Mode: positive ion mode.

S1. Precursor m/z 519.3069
{101.0581, 46} {232.1352, 43} {382.2381, 144}(C24H32NO3+ (loss of C4H11NO4)) {400.2494, 245}(C24H34NO4+ (loss of C4H9NO3)) {401.2541, 76} {418.2618, 98}(C27H34N2O2+•) {419.2550, 50}(C23H35N2O5+ (loss of C5H8O2)) {475.3200, 58} {501.2941, 55}(C28H41N2O6+ (loss of H2O)) {519.3137, 999}
-> Tentative composition C28H43N2O7+. Eluted at 4.6 min.

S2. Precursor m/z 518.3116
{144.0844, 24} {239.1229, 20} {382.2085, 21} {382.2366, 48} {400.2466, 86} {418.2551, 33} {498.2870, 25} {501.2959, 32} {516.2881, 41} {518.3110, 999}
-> Tentative composition C29H44NO7+. Eluted at 4.6 min.

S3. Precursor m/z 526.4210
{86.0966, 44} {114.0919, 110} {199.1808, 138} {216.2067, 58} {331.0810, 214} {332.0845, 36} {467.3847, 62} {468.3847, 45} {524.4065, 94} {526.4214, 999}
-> Small ions: 114.0919 C6H12NO+, 86.0966 C5H12N+. Often a marker: 86.0966 (leucine or isoleucine immonium); isomers are possible. Eluted at 4.6 min.

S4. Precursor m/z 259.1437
{174.1159, 291}(C11H14N2+•) {188.1303, 212}(C12H16N2+•) {189.1023, 268}(C11H13N2O+ (loss of C4H6O)) {203.1548, 282}(C13H19N2+ (loss of C2O2)) {214.1242, 167} {215.0799, 165} {216.1311, 162} {229.0957, 177} {231.1497, 999}(C14H19N2O+ (loss of CO)) {259.1440, 333}(precursor)
-> Ion C15H19N2O2+, likely [M+H]+ of C15H18N2O2; structure open. This scan alone may not settle the call. Eluted at 4.6 min.
Ranked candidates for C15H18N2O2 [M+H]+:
- CCC1=C(C)C(=O)NC1=Cc1[nH]c(C=O)c(C)c1C, p=0.10
- not listed, p=0.90

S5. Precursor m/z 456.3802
{112.1115, 50}(C7H14N+) {142.1230, 195}(C8H16NO+) {171.1495, 49}(C9H19N2O+) {216.2059, 81} {280.2279, 91}(C17H30NO2+ (loss of C8H20N2O2)) {298.2378, 999}(C17H32NO3+ (loss of C8H18N2O)) {299.2422, 230} {439.3539, 500}(C25H47N2O4+ (loss of NH3)) {440.3577, 151} {456.3797, 617}(precursor)
-> Ion C25H50N3O4+, likely [M+H]+ of C25H49N3O4; structure open. Eluted at 4.7 min.

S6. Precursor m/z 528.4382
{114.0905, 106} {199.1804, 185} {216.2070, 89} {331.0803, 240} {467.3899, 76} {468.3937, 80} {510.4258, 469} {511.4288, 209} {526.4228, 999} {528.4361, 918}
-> Candidate ion formulas, none certain: C29H58N3O5+, score 0.18. Eluted at 4.7 min.

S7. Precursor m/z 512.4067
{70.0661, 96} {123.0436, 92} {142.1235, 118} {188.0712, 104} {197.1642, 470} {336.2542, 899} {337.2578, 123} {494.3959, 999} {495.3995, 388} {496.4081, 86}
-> Candidate ion formulas, none certain: C28H54N3O5+, score 0.73. Top candidate: [M+H]+ of C28H53N3O5. Assuming C28H54N3O5+: fragments: 494.3959 C28H52N3O4+, 336.2542 C20H34NO3+, 197.1642 C11H21N2O+, 188.0712 C11H10NO2+, 142.1235 C8H16NO+, 123.0436 C7H7O2+, 70.0661 C4H8N+. Neutral losses: H2O to 494.3959. Eluted at 4.8 min.

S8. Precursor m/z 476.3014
{440.2804, 154}(C27H38NO4+ (loss of 2 H2O)) {441.2849, 43} {458.2914, 737}(C27H40NO5+ (loss of H2O)) {459.2953, 222} {460.2993, 43} {476.3010, 999}(precursor)
-> Ion C27H42NO6+, likely [M+H]+ of C27H41NO6; structure open. Eluted at 4.8 min.

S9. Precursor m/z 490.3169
{209.1166, 31}(C12H17O3+) {368.2607, 32} {369.2619, 22} {386.2695, 168}(C24H36NO3+ (loss of C4H8O3)) {387.2735, 40} {404.2799, 107}(C24H38NO4+ (loss of C4H6O2)) {405.2828, 26} {473.3177, 25} {488.3063, 31} {490.3176, 999}(precursor)
-> Tentative composition C28H44NO6+. Eluted at 4.8 min.

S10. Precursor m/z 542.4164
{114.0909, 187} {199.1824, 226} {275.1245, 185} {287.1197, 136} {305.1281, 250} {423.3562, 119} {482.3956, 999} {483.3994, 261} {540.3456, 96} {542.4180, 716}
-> Neutral losses: C2H4O2 to 482.3956. Small ions: 114.0909 C6H12NO+. Eluted at 4.8 min.

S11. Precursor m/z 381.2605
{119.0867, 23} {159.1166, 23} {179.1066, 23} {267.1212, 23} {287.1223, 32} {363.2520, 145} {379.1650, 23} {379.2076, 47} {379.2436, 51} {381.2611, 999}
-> Tentative composition C20H38NaO5+. This scan alone may not settle the call. Eluted at 4.8 min.

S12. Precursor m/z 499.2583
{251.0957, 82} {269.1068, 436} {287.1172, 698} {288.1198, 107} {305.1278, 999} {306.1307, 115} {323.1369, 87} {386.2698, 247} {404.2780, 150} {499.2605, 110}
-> Candidate ion formulas, none certain: C23H39N4O6S+, score 0.11. Eluted at 4.8 min.

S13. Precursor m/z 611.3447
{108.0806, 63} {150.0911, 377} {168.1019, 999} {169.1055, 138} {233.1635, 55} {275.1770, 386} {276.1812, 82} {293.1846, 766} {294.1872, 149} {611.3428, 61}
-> Tentative composition C33H47N4O7+. This scan alone may not settle the call. Eluted at 4.8 min.

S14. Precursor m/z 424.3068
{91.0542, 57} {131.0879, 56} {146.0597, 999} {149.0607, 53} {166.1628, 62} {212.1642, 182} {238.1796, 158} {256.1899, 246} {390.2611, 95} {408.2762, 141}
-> Candidate ion formulas, none certain: C24H42NO5+, score 0.59. Assuming C24H42NO5+: fragment formulas: 256.1899 C14H26NO3+, 238.1796 C14H24NO2+, 212.1642 C12H22NO2+, 91.0542 C7H7+. Eluted at 4.9 min.

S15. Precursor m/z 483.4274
{100.0754, 98}(C5H10NO+) {114.0910, 139}(C6H12NO+) {171.1491, 105}(C9H19N2O+) {226.1910, 376}(C12H24N3O+) {244.2013, 289}(C12H26N3O2+) {378.3366, 168}(C24H44NO2+ (loss of C3H11N3O)) {379.3394, 102} {396.3493, 177}(C27H44N2+•) {411.3218, 160} {483.4278, 999}(precursor)
-> Tentative composition C27H55N4O3+. Eluted at 5.0 min.

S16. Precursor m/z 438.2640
{93.0698, 86}(C7H9+) {103.0550, 119}(C8H7+) {123.0436, 68}(C7H7O2+) {147.1116, 65} {272.2025, 310} {290.2073, 131} {315.1725, 110} {420.2529, 789}(C27H34NO3+ (loss of H2O)) {421.2570, 266} {438.2640, 999}(precursor)
-> Tentative composition C27H36NO4+. This scan alone may not settle the call. Eluted at 5.0 min.

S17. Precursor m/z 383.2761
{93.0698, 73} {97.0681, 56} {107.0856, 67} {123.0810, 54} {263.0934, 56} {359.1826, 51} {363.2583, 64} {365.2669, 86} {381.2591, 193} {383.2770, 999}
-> Tentative composition C20H40NaO5+. This scan alone may not settle the call. Eluted at 5.0 min.

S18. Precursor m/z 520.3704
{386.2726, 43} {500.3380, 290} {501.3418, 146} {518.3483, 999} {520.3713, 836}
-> Tentative composition C27H51N3NaO5+. This ion alone may not settle the call. Much of the strong signal is not assigned to this ion. Eluted at 5.2 min.

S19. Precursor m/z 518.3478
{368.2620, 21} {386.2695, 44}(C24H36NO3+ (loss of C6H12O3)) {482.3245, 35} {500.3378, 391}(C30H46NO5+ (loss of H2O)) {501.3421, 147} {502.3454, 26} {516.3364, 27} {518.3476, 999}(precursor)
-> Tentative composition C30H48NO6+. Eluted at 5.2 min.

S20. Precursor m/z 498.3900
{100.0764, 284}(C5H10NO+) {114.0907, 145}(C6H12NO+) {128.1069, 411}(C7H14NO+) {171.1498, 344}(C9H19N2O+) {199.1836, 140} {240.2070, 484}(C13H26N3O+) {258.2170, 999}(C13H28N3O2+) {259.2191, 181} {411.3207, 378}(C23H43N2O4+ (loss of C4H9NO)) {439.3512, 256}
-> Tentative composition C27H52N3O5+. Eluted at 5.2 min.

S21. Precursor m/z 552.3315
{386.2713, 19} {404.2815, 37} {516.3155, 39} {534.3217, 382}(C33H44NO5+ (loss of H2O)) {535.3262, 138} {536.3325, 37} {552.3322, 999}(precursor)
-> Tentative composition C33H46NO6+. This scan alone may not settle the call. Eluted at 5.2 min.

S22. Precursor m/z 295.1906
{111.0436, 104}(C6H7O2+ (loss of C11H20O2)) {133.1017, 98}(C10H13+ (loss of C7H14O4)) {135.1121, 71} {137.0597, 999}(C8H9O2+ (loss of C9H18O2)) {138.0634, 91} {144.0813, 128} {145.1023, 120} {161.0944, 74} {175.1120, 75}(C12H15O+ (loss of C5H12O3)) {275.2006, 88}
-> Ion C17H27O4+, likely [M+H]+ of C17H26O4; structure open. Eluted at 5.3 min.

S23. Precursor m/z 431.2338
{91.0550, 149}(C7H7+) {105.0693, 98}(C8H9+) {117.0695, 317}(C9H9+) {120.0808, 999}(C8H10N+) {121.0841, 103} {133.0648, 856}(C9H9O+) {134.0688, 107} {152.1075, 500}(C9H14NO+) {252.1398, 72} {429.2788, 84}
-> Tentative composition C27H31N2O3+. Eluted at 5.5 min.
Ranked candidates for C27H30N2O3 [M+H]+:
- Cc1cc(C)cc(C(=O)NC(Cc2ccccc2)C(=O)NC(CO)Cc2ccccc2)c1 (in silico), p=0.11
- not listed, p=0.89

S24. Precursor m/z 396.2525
{131.0883, 46} {179.1058, 61}(C11H15O2+) {224.2373, 999}(C15H30N+ (loss of C3H9O6P)) {225.2432, 174} {242.2487, 270}(C15H32NO+ (loss of C3H7O5P)) {243.2514, 54} {322.2118, 98} {378.2402, 57}(C18H37NO5P+ (loss of H2O))
-> Ion C18H39NO6P+, likely [M+H]+ of C18H38NO6P; structure open. Eluted at 5.7 min.

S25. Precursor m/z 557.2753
{123.0425, 110}(C5H5N3O+•) {229.1329, 129}(C14H17N2O+) {241.1332, 713}(C15H17N2O+) {242.1359, 103} {269.1254, 306} {299.2563, 136} {313.1547, 559}(C18H21N2O3+) {432.1898, 101} {555.2496, 111} {557.2746, 999}(precursor)
-> Ion C32H37N4O5+, likely [M+H]+ of C32H36N4O5; structure open. This scan alone may not settle the call. Eluted at 6.0 min.

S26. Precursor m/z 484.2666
{84.0454, 139} {95.0858, 141}(C7H11+) {130.0495, 413}(C5H8NO3+) {142.0505, 396}(C6H8NO3+) {155.0108, 195}(C3H8O5P+) {187.0696, 170} {205.0809, 440} {299.2569, 999}(C18H35O3+ (loss of C3H8NO6P)) {300.2594, 251} {312.2538, 162}(C18H34NO3+ (loss of C3H9O6P))
-> Tentatively the lipid LPS 15:0 (C21H42NO9P, [M+H]+). Eluted at 6.0 min.

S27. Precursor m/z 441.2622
{98.9843, 560}(H4O4P+) {121.1004, 70}(C9H13+) {123.0429, 76} {133.1009, 66}(C10H13+) {137.0564, 74} {155.0111, 999}(C3H8O5P+) {173.0203, 147}(C3H10O6P+) {237.1240, 63}(C10H22O4P+) {299.2574, 134}(C18H35O3+ (loss of C2H7O5P)) {383.1873, 65}
-> Tentative composition C20H42O8P+. Eluted at 6.2 min.

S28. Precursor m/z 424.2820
{237.1118, 47} {252.2690, 999}(C17H34N+ (loss of C3H9O6P)) {253.2738, 146} {270.2810, 223} {271.2823, 60} {406.2740, 45} {424.2768, 51}
-> Likely the lipid LPE O-15:1 (C20H42NO6P, [M+H]+). This scan alone may not settle the call. Eluted at 6.3 min.

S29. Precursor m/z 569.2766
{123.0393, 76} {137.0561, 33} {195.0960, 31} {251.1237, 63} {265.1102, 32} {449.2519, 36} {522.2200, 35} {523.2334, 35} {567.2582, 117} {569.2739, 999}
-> Tentative composition C33H37N4O5+. This scan alone may not settle the call. Eluted at 6.5 min.

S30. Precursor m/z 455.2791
{98.9835, 101}(H4O4P+) {123.0433, 87}(C7H7O2+) {155.0099, 999}(C3H8O5P+) {156.0152, 62} {157.0163, 60} {163.0730, 58} {223.0929, 70} {313.2745, 102}(C19H37O3+ (loss of C2H7O5P)) {397.2003, 73} {453.2836, 108}
-> Ion C21H44O8P+, likely [M+H]+ of C21H43O8P; structure open. Eluted at 6.5 min.

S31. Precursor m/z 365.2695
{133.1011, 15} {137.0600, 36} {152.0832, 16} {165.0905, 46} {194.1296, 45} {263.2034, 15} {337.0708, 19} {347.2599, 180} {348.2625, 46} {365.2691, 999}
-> Tentative composition C22H37O4+. This scan alone may not settle the call. Eluted at 6.6 min.

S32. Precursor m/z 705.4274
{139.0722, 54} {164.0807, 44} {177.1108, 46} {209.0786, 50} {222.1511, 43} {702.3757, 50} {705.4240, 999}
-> Tentative composition C32H65O16+. This scan alone may not settle the call. Eluted at 6.9 min.

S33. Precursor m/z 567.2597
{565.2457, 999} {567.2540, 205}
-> Candidate ion formulas, none certain: C27H44NaO9S+, score 0.24. Eluted at 7.0 min.

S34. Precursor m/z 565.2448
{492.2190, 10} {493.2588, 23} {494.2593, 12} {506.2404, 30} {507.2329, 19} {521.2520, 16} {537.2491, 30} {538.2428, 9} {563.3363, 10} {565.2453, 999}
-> Tentative composition C33H33N4O5+. Eluted at 7.0 min.

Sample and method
Source: Ceratotherium simum simum
Mass spectrometer: maXis
Study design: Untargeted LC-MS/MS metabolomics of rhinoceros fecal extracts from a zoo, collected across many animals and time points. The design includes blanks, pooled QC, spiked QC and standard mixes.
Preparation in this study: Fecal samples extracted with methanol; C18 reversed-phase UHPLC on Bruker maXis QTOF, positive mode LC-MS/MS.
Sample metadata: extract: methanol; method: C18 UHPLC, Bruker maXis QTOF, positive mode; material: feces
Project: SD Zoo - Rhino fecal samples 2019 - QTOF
